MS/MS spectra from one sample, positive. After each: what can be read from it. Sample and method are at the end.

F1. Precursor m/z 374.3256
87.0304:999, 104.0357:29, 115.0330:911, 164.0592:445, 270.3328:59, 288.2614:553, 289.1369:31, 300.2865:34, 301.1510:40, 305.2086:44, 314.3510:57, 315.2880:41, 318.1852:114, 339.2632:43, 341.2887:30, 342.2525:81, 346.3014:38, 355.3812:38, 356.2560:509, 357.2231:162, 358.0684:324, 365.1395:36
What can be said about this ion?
Best ion formula, uncertain: C21H44NO4+. This scan alone may not settle the call. Much of the strong signal is not assigned to this ion. Retention 17.2 min.

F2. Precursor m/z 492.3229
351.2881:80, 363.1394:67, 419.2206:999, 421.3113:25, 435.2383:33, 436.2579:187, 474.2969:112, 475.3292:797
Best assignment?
Best ion formula, uncertain: C28H47NO4P+. This scan alone may not settle the call. Retention 17.4 min.

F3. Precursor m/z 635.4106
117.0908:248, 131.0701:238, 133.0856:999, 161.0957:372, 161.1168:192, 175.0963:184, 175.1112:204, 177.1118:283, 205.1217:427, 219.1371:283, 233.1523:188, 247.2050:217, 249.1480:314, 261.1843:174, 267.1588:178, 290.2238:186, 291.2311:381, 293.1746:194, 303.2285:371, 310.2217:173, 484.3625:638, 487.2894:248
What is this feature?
Low-mass fragments fit 161.1168 C8H17O3+, 133.0856 C6H13O3+, 131.0701 C6H11O3+, 117.0908 C6H13O2+. Retention 17.1 min.

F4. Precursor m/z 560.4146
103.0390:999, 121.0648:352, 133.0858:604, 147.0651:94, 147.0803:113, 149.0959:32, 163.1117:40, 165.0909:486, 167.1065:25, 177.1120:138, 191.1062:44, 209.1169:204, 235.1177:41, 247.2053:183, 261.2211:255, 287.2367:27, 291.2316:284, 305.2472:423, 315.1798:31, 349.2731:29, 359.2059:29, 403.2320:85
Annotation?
Peaks explained: 305.2472 C20H33O2+, 291.2316 C19H31O2+, 261.2211 C18H29O+, 165.0909 C10H13O2+, 121.0648 C8H9O+, 103.0390 C4H7O3+. Best ion formula, uncertain: C30H58NO8+. Retention 16.4 min.
Structure candidates for C30H54O8 [M+NH4]+, most likely first: CCCCCCCCCCc1ccc(OCCOCCOCCOCCOCCOCCOCCO)cc1 (in silico), p=7%; CCCCCCCC(C)(C)c1ccc(OCCOCCOCCOCCOCCOCCOCCO)cc1 (in silico), p=3%; none of these, p=90%

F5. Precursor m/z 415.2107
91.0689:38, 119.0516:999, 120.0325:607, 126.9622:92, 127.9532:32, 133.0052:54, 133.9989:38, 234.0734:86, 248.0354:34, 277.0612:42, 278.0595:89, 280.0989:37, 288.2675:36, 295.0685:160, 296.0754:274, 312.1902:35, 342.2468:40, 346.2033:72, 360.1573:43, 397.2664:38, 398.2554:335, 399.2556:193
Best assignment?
Best ion formula, uncertain: C24H31O6+. This scan alone may not settle the call. Much of the strong signal is not assigned to this ion. Retention 17.1 min.

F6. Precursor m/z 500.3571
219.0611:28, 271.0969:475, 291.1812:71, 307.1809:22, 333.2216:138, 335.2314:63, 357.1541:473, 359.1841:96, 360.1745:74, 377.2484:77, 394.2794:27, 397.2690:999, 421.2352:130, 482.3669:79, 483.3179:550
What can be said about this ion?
Ion formula C27H50NO7+; adduct and structure open. This scan alone may not settle the call. Much of the strong signal is not assigned to this ion. Retention 17.1 min.

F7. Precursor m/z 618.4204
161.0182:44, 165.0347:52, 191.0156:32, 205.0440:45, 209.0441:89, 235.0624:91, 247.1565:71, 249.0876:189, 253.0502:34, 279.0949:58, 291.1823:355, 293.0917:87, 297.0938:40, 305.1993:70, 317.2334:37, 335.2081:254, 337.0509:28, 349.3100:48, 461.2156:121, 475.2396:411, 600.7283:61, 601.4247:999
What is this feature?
Best ion formula, uncertain: C32H60NO10+. This scan alone may not settle the call. Much of the strong signal is not assigned to this ion. Retention 17.2 min.

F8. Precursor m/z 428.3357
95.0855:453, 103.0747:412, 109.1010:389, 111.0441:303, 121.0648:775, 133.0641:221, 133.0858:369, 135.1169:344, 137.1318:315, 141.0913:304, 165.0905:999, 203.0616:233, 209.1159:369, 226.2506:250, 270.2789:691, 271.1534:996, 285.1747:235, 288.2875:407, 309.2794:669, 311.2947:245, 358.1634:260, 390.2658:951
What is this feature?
Best ion formula, uncertain: C24H46NO5+. This scan alone may not settle the call. Retention 17.6 min.

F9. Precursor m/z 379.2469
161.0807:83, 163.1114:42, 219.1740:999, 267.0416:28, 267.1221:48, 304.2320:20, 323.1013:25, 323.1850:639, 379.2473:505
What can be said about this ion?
Losses from the precursor: C4H8 to 323.1850. Assigned ions: 323.1850 C18H27O5+, 267.1221 C14H19O5+, 219.1740 C15H23O+, 163.1114 C11H15O+, 161.0807 C7H13O4+. Best ion formula, uncertain: C22H35O5+. Retention 17.1 min.
Structure candidates for C22H36O6 [M+H-H2O]+, most likely first: CC(C)(C)c1cc(CCC(=O)OCC(CO)(CO)CO)cc(C(C)(C)C)c1O, p=30%; none of these, p=70%

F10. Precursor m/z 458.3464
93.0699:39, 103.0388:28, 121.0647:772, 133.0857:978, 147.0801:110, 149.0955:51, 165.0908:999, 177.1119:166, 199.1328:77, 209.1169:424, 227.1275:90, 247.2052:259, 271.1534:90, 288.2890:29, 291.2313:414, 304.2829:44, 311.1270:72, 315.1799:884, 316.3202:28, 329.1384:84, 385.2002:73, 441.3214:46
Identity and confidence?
Tentatively CCCCCCC(C)(C)c1ccc(OCCOCCOCCOCCOCCO)cc1 or a related isomer (C25H44O6, [M+NH4]+). Likely class: Benzene and substituted derivatives. Retention 16.6 min.
Structure candidates for C25H44O6 [M+NH4]+, most likely first: CCCCCCC(C)(C)c1ccc(OCCOCCOCCOCCOCCO)cc1, p=32%; CCCCCCCCCc1ccc(OCCOCCOCCOCCOCCO)cc1, p=11%; CCCCCC(C)(CC)c1ccc(OCCOCCOCCOCCOCCO)cc1, p=4%; CCC(C)CCC(CC)c1ccc(OCCOCCOCCOCCOCCO)cc1, p=4%; none of these, p=49%

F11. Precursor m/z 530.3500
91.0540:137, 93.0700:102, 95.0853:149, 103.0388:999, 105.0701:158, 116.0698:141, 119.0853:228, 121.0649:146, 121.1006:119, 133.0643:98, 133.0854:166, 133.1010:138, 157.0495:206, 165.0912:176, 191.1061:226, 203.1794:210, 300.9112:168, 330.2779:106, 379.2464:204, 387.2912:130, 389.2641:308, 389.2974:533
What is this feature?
Low-mass fragments fit 165.0912 C10H13O2+, 157.0495 C7H9O4+, 119.0853 C9H11+, 105.0701 C8H9+, 103.0388 C4H7O3+. Retention 17.2 min.

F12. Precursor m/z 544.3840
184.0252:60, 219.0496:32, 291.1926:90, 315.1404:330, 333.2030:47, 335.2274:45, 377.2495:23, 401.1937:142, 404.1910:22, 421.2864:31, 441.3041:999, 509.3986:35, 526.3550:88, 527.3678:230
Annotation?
Best ion formula, uncertain: C29H54NO8+. This scan alone may not settle the call. Retention 16.7 min.

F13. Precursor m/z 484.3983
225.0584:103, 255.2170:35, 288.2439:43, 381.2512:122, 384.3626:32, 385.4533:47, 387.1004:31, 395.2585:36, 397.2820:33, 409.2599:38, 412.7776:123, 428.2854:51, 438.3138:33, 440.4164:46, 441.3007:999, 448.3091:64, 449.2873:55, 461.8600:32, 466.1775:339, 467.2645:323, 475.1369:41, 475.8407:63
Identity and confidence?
Best ion formula, uncertain: C28H54NO5+. This scan alone may not settle the call. Much of the strong signal is not assigned to this ion. Retention 16.5 min.

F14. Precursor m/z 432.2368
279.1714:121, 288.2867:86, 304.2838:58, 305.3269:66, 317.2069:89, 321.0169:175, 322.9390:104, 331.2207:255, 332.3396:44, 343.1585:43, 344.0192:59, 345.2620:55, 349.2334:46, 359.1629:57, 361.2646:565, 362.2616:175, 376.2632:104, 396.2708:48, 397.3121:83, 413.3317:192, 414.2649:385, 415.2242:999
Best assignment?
Best ion formula, uncertain: C24H34NO6+. This scan alone may not settle the call. Much of the strong signal is not assigned to this ion. Retention 16.9 min.

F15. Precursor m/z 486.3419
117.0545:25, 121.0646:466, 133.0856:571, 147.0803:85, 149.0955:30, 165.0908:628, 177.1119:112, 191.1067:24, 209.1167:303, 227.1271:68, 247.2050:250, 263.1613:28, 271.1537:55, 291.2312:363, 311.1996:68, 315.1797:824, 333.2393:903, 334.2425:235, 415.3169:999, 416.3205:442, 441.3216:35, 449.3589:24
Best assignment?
Assigned ions: 315.1797 C16H27O6+, 165.0908 C10H13O2+. C26H48NO7+; most likely C26H44O7 as [M+NH4]+. No structure assigned. Retention 16.8 min.
Structure candidates for C26H44O7 [M+NH4]+, most likely first: CCCCCCCCCc1ccc(OCCOCCOCCOCCOCCC(=O)O)cc1, p=48%; none of these, p=52%

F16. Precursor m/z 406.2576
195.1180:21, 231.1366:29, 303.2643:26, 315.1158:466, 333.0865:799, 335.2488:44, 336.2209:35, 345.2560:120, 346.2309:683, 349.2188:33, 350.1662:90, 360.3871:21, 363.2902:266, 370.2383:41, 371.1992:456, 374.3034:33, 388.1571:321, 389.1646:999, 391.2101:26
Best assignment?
Best ion formula, uncertain: C23H36NO5+. This scan alone may not settle the call. Much of the strong signal is not assigned to this ion. Retention 17.6 min.

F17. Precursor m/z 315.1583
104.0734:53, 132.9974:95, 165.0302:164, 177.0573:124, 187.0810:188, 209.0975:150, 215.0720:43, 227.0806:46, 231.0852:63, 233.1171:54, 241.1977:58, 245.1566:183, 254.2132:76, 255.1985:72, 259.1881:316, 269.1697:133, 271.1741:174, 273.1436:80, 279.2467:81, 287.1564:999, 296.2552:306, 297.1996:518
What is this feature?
Best ion formula, uncertain: C19H23O4+. This scan alone may not settle the call. Much of the strong signal is not assigned to this ion. Retention 17.6 min.

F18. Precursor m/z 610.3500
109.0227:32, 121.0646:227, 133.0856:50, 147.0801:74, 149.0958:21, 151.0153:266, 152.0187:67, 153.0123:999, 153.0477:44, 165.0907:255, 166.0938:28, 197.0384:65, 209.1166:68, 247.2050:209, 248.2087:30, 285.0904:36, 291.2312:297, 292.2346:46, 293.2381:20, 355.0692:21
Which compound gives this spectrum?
Low-mass fragments fit 133.0856 C6H13O3+, 121.0646 C8H9O+. Retention 17.4 min.

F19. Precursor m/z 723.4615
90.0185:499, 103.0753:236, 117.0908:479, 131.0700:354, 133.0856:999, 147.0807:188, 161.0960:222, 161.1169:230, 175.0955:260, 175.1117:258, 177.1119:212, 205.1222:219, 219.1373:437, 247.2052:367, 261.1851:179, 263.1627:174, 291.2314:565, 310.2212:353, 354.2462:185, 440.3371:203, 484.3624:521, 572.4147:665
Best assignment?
Low-mass fragments fit 161.1169 C8H17O3+, 133.0856 C6H13O3+, 131.0700 C6H11O3+, 117.0908 C6H13O2+, 103.0753 C5H11O2+. Candidate ion formulas, none certain: C35H67N2O13+ (score 0.27, explains 96%). Retention 16.5 min.

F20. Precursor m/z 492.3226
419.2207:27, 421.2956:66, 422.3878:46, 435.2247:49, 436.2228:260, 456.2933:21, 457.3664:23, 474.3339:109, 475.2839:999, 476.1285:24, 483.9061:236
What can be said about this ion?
Best ion formula, uncertain: C28H47NO4P+. Another ion of the same compound would help confirm this. Retention 16.4 min.

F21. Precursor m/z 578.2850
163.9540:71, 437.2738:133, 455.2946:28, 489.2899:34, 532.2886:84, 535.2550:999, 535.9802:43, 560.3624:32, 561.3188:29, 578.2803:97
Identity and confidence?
Ion formula C28H46NNaO8P+; adduct and structure open. This scan alone may not settle the call. Much of the strong signal is not assigned to this ion. Retention 16.8 min.

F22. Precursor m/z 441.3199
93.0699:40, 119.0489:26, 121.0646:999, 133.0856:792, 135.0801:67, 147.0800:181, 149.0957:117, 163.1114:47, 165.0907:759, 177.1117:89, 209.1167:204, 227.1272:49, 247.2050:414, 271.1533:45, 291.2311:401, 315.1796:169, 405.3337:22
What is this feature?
Main product ions: 165.0907 C10H13O2+, 121.0646 C8H9O+. Tentatively CCCCCCCCCc1ccc(OCCOCCOCCOCCOCCO)cc1 or a related isomer (C25H44O6, [M+H]+). Retention 16.4 min.
Structure candidates for C25H44O6 [M+H]+, most likely first: CCCCCCCCCc1ccc(OCCOCCOCCOCCOCCO)cc1, p=11%; CCCCCCC(C)(C)c1ccc(OCCOCCOCCOCCOCCO)cc1, p=9%; CCC(C)CCC(CC)c1ccc(OCCOCCOCCOCCOCCO)cc1, p=4%; none of these, p=76%

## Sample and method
Organism: Homo sapiens
Instrument: LTQ Orbitrap Velos
Preparation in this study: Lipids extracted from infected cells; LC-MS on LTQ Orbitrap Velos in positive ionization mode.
Dose: MOI 5
Time: 48 h post-infection
Material: cells
Method: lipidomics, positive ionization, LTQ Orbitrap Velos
Treatment: mock infection
Strain: 2B4
Project: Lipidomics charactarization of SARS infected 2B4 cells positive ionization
